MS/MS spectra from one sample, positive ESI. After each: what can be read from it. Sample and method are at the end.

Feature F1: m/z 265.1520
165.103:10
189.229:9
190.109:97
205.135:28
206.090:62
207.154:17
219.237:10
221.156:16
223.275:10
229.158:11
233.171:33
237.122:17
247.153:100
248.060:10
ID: Precursor loses C2H4 to 237.122. No confident formula. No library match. tR 170 s.

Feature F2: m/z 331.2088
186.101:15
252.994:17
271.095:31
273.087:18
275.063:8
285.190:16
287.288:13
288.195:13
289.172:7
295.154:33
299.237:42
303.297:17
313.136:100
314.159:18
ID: Tentative composition C15H32NaO6+. Another ion of the same compound would help confirm this. tR 181 s.

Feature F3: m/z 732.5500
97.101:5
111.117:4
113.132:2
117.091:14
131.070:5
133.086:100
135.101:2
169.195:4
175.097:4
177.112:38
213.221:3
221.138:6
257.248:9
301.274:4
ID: By mass alone: 133.086 C6H13O3+, 131.070 C6H11O3+, 117.091 C6H13O2+. Tentative formulas, best first: C40H79NO8P+ (score 0.33, explains 95%). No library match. tR 408 s.

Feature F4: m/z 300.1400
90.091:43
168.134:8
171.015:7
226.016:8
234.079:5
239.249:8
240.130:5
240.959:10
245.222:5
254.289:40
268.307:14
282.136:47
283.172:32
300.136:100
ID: By mass alone: 90.091 C4H12NO+. No confident formula. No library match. tR 453 s.

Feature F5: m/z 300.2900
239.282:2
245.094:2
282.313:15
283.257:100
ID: The ion is C18H38NO2+. A better scan would help confirm this. Some main peaks are unassigned, so the spectrum may be mixed. tR 542 s.

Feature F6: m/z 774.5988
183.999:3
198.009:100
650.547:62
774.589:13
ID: Tentative composition C43H85NO8P+. tR 1341 s.

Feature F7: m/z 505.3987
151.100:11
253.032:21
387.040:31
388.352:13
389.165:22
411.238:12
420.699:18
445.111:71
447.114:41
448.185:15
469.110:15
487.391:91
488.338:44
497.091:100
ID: Tentative composition C30H53N2O4+. Some main peaks are unassigned, so the spectrum may be mixed. tR 1954 s.

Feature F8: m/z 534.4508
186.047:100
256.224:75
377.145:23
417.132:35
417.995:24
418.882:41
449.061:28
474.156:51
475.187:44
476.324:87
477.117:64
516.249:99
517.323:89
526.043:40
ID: Tentative composition C33H60NO4+. Some main peaks are unassigned, so the spectrum may be mixed. tR 2041 s.

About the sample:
Sample origin: Homo sapiens
Instrument: LTQ Velos ETD
Clinical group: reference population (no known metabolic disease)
Material: cerebrospinal fluid
Method: lipidomics LC-MS/MS positive mode
Project: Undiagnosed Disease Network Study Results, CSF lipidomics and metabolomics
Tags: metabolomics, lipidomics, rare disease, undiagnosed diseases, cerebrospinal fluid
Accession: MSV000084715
